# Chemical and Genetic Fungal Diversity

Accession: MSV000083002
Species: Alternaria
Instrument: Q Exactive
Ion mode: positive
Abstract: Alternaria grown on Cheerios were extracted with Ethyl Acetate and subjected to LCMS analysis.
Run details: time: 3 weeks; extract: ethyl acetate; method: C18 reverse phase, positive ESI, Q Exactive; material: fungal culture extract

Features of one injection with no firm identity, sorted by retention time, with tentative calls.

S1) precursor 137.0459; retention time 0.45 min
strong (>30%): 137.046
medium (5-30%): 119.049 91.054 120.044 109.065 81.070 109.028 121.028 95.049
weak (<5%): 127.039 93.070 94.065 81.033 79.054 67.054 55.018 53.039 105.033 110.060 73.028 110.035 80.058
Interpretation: Best ion formula, uncertain: C5H5N4O+. This scan alone may not settle the call.

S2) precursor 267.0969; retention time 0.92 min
strong (>30%): 120.044 [C7H6NO+]
medium (5-30%): 205.081 245.010 74.060 [C3H8NO+] 166.086 [C9H12NO2+] 237.107 136.062 138.055 [C7H8NO2+] 102.055 [C4H8NO2+]
weak (<5%): 120.081 [C8H10N+] 95.085 [C7H11+] 81.070 [C6H9+] 121.048 139.039 169.082 109.101 69.070 130.050 57.070 67.054 113.963 175.070
Interpretation: Best ion formula, uncertain: C12H15N2O5+. This scan alone may not settle the call.

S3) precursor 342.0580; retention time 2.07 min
strong (>30%): 342.058 [C15H13NNaO7+ precursor] 249.039 [C12H9O6+ (C3H4NNaO lost)]
medium (5-30%): 221.044 [C11H9O5+] 233.080 [C13H13O4+] 217.086 [C13H13O3+] 205.086 [C12H13O3+] 278.049 193.049 [C10H9O4+] 205.049 [C11H9O4+] 95.085 215.070 [C13H11O3+] 279.086 81.070 [C6H9+] 261.075 [C14H13O5+ (CNNaO2 lost)] 277.070 [C14H13O6+ (CNNaO lost)] 204.078 305.066 [C15H13O7+ (NNa lost)] 57.070 259.059 [C14H11O5+ (CH2NNaO2 lost)] 109.101 163.075 [C10H11O2+]
weak (<5%): 319.077
Interpretation: Ion C15H13NNaO7+, likely [M+Na]+ of C15H13NO7; structure open. This ion alone may not settle the call.

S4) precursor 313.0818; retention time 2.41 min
strong (>30%): 269.092 [C15H13N2O3+ (CO2 lost)]
medium (5-30%): 176.057 119.060 [C7H7N2+] 295.097 270.095 151.039 [C8H7O3+] 120.044 [C7H6NO+] 295.069
weak (<5%): 193.049 [C10H9O4+] 168.102 250.108 252.065 242.080 108.056
Interpretation: Ion C16H13N2O5+, likely [M+H]+ of C16H12N2O5; structure open.

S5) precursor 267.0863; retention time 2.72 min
strong (>30%): 249.076 [C13H13O5+ (H2O lost)] 205.050 [C11H9O4+ (C2H6O2 lost)]
medium (5-30%): 220.096 235.060 [C12H11O5+ (CH4O lost)] 250.080 167.118 248.063
weak (<5%): 177.055 [C10H9O3+ (C3H6O3 lost)] 267.085 [C13H15O6+ precursor] 208.097 231.065 221.128 207.116 180.101 202.086 206.095 136.062 95.086 154.048 196.095 69.070 81.070
Interpretation: Ion C13H15O6+, likely [M+H]+ of C13H14O6; structure open.

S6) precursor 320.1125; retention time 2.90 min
strong (>30%): 120.044 [C7H6NO+] 138.055 [C7H8NO2+] 139.039 [C7H7O3+]
medium (5-30%): 246.052 [C13H10O5+•] 95.049 [C6H7O+] 320.114 [C16H18NO6+ precursor] 243.065 [C14H11O4+ (C2H7NO2 lost)] 191.070 [C11H11O3+] 150.055 [C8H8NO2+] 259.060 [C14H11O5+ (C2H7NO lost)] 86.096 [C5H12N+] 183.065 [C9H11O4+] 217.049 [C12H9O4+] 136.076 [C8H10NO+] 213.055 [C13H9O3+] 247.056 245.044 [C13H9O5+ (C3H9NO lost)] 163.073 231.065 [C13H11O4+ (C3H7NO2 lost)] 260.064 244.068 302.175
Interpretation: Ion C16H18NO6+, likely [M+H]+ of C16H17NO6; structure open.

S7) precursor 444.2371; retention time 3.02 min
strong (>30%): 444.238 [C25H34NO6+ precursor]
medium (5-30%): 426.227 [C25H32NO5+ (H2O lost)]
weak (<5%): 427.231 425.216 408.216 [C25H30NO4+ (2 H2O lost)] 274.165 [C13H24NO5+] 292.057 235.060 [C12H11O5+] 354.205 [C22H28NO3+ (C3H6O3 lost)] 291.054 398.048 412.174 273.074 426.117
Interpretation: Best ion formula, uncertain: C25H34NO6+.

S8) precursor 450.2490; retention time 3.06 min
strong (>30%): 450.248 [C24H36NO7+ precursor] 124.039 [C6H6NO2+] 137.060 [C8H9O2+]
medium (5-30%): 109.065 [C7H9O+] 123.055 81.070 [C6H9+] 137.046 173.081 [C8H13O4+] 121.101 93.070 [C7H9+] 155.070 [C8H11O3+] 153.091 [C9H13O2+] 127.075 [C7H11O2+] 297.169 [C16H25O5+] 95.086 [C7H11+] 79.054 [C6H7+] 135.117 [C10H15+]
weak (<5%): 273.184 [C18H25O2+] 71.049 [C4H7O+] 135.081 [C9H11O+] 139.075 [C8H11O2+] 165.091 [C10H13O2+]
Interpretation: Best ion formula, uncertain: C24H36NO7+.

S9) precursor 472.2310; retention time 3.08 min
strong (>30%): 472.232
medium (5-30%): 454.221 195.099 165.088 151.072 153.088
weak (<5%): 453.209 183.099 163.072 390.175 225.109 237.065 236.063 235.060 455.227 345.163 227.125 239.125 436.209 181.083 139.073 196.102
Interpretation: Neutral losses: H2O to 454.221, 2 H2O to 436.209.

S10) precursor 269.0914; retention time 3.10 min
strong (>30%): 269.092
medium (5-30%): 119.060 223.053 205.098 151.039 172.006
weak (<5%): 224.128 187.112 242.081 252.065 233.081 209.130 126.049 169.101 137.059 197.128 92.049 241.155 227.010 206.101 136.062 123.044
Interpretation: Best ion formula, uncertain: C15H13N2O3+.

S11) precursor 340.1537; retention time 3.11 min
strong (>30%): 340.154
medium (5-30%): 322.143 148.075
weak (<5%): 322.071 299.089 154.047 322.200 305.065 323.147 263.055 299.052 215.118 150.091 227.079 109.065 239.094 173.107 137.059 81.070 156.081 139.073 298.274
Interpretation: Composition C20H22NO4+; not identified further.

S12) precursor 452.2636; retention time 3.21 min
strong (>30%): 452.264 [C24H38NO7+ precursor] 124.039 [C6H6NO2+] 137.060 [C8H9O2+]
medium (5-30%): 109.065 [C7H9O+] 81.070 [C6H9+] 173.081 [C8H13O4+] 153.091 [C9H13O2+] 123.055 155.070 [C8H11O3+] 165.091 [C10H13O2+] 125.043 123.117 [C9H15+] 127.075 [C7H11O2+]
weak (<5%): 93.070 [C7H9+] 135.080 [C9H11O+] 147.117 [C11H15+] 67.054 [C5H7+] 95.086 [C7H11+] 293.211 275.200 171.102 121.101
Interpretation: Best ion formula, uncertain: C24H38NO7+.

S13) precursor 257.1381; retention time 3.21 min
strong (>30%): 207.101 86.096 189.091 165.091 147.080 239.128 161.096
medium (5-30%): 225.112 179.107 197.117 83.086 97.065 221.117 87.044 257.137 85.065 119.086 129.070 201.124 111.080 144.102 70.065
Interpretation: Neutral losses: H2O to 239.128, CH4O to 225.112, 2 H2O to 221.117, C2H4O2 to 197.117. Small ions: 119.086 C9H11+, 111.080 C7H11O+, 97.065 C6H9O+, 87.044 C4H7O2+, 86.096 C5H12N+, 85.065 C5H9O+, 83.086 C6H11+, 70.065 C4H8N+. Often a marker: 86.096 (leucine or isoleucine immonium); isomers are possible.

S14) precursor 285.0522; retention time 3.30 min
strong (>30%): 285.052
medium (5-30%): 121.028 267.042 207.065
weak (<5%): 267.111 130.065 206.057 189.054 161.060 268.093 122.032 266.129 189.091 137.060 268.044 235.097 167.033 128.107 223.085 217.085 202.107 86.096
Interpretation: Neutral losses: H2O to 267.042. Candidate ion formulas, none certain: C12H14O6P+, score 0.62; C13H14ClO5+, score 0.33. If right, neutral C12H13O6P, [M+H]+. If C12H14O6P+: fragments: 267.042 C12H12O5P+, 189.091 C12H13O2+, 189.054 C11H9O3+, 161.060 C10H9O2+, 137.060 C8H9O2+, 121.028 C7H5O2+.

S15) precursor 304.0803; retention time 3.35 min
strong (>30%): 260.091 [C14H14NO4+ (CO2 lost)] 113.060 [C6H9O2+]
medium (5-30%): 242.081 [C14H12NO3+ (CH2O3 lost)] 261.075 [C14H13O5+ (HNCO lost)] 287.055 [C15H11O6+ (NH3 lost)] 229.049 [C13H9O4+ (C2H5NO2 lost)] 304.082 [C15H14NO6+ precursor] 214.086 [C13H12NO2+ (C2H2O4 lost)] 286.071 [C15H12NO5+ (H2O lost)] 243.065 [C14H11O4+ (CH3NO2 lost)] 219.065 [C12H11O4+ (C3H3NO2 lost)] 216.102 [C13H14NO2+ (C2O4 lost)] 276.086 [C14H14NO5+ (CO lost)]
weak (<5%): 261.096 137.060 [C8H9O2+] 116.070 269.081 245.044 259.060 287.090 285.074 69.034
Interpretation: Best ion formula, uncertain: C15H14NO6+.

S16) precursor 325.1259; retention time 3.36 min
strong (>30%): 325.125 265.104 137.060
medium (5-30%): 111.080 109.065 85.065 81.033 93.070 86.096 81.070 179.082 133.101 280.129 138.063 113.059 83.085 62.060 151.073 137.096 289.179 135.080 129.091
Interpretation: Neutral losses: C2H4O2 to 265.104. Small ions: 137.096 C9H13O+, 137.060 C8H9O2+, 135.080 C9H11O+, 133.101 C10H13+, 129.091 C7H13O2+, 113.059 C6H9O2+, 111.080 C7H11O+, 109.065 C7H9O+, 93.070 C7H9+, 86.096 C5H12N+, 85.065 C5H9O+, 83.085 C6H11+, 81.070 C6H9+, 81.033 C5H5O+, 62.060 C2H8NO+. Often a marker: 86.096 (leucine or isoleucine immonium); isomers are possible.

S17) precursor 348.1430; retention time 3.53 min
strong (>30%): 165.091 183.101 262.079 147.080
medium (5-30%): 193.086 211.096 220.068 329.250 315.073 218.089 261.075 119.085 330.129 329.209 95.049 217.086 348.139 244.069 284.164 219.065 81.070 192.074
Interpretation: Small ions: 119.085 C9H11+, 95.049 C6H7O+, 81.070 C6H9+.

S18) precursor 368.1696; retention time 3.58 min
strong (>30%): 273.075 [C15H13O5+ (C3H13NO2 lost)] 291.086 [C15H15O6+ (C3H11NO lost)]
medium (5-30%): 349.198 179.104 255.065 [C15H11O4+] 274.079 209.128 331.187 350.201 193.083 211.094
weak (<5%): 229.086 292.090 181.133 351.091 332.191 319.150 351.213
Interpretation: Best ion formula, uncertain: C18H26NO7+. This ion alone may not settle the call.

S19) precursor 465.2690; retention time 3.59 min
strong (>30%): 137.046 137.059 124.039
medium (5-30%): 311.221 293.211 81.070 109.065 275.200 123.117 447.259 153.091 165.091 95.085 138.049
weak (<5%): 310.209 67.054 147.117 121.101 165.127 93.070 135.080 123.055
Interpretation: Small ions: 137.046 C5H5N4O+, 124.039 C6H6NO2+, 123.117 C9H15+, 109.065 C7H9O+, 95.085 C7H11+, 81.070 C6H9+. Candidate ion formulas, none certain: C23H37N4O6+, score 0.20.

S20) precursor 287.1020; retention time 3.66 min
strong (>30%): 287.101 [C15H15N2O4+ precursor] 269.021 122.060 [C7H8NO+] 150.055 [C8H8NO2+] 113.060 [C6H9O2+] 120.044 [C7H6NO+] 138.055 [C7H8NO2+] 269.092 [C15H13N2O3+ (H2O lost)]
medium (5-30%): 185.000 128.107 86.096 223.086 [C14H11N2O+ (CH2O2 + H2O lost)] 227.010 270.075 [C15H12NO4+ (NH3 lost)] 270.112 219.065 [C12H11O4+ (C3H4N2 lost)] 213.055 [C13H9O3+ (C2H6N2O lost)] 195.021 270.022 243.064 [C14H11O4+ (CH4N2 lost)] 130.065 [C9H8N+] 251.081 [C15H11N2O2+ (2 H2O lost)]
Interpretation: Composition C15H15N2O4+; not identified further.

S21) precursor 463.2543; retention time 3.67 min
strong (>30%): 137.046 [C5H5N4O+]
medium (5-30%): 463.254 [C23H35N4O6+ precursor] 309.206 [C18H29O4+] 137.060 [C8H9O2+] 445.244 [C23H33N4O5+ (H2O lost)] 109.065 [C7H9O+] 291.195 [C18H27O3+] 273.185 [C18H25O2+] 202.180 [C11H24NO2+]
weak (<5%): 81.070 [C6H9+] 124.039 [C6H6NO2+] 121.101 71.049 [C4H7O+] 135.117 [C10H15+] 153.091 95.085 310.209 93.070 446.250 147.080 165.091 138.050
Interpretation: Best ion formula, uncertain: C23H35N4O6+.

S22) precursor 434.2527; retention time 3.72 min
strong (>30%): 124.039 [C6H6NO2+] 434.253 [C24H36NO6+ precursor]
medium (5-30%): 83.085 [C6H11+] 175.096 [C8H15O4+] 111.080 [C7H11O+] 121.101 95.085 [C7H11+] 157.086 [C8H13O3+] 55.054 [C4H7+]
weak (<5%): 275.200 [C18H27O2+] 135.117 [C10H15+] 123.055 93.070 [C7H9+] 81.070 [C6H9+] 69.070 125.043 107.085 119.085 147.117 129.091 139.075 109.101
Interpretation: Best ion formula, uncertain: C24H36NO6+.
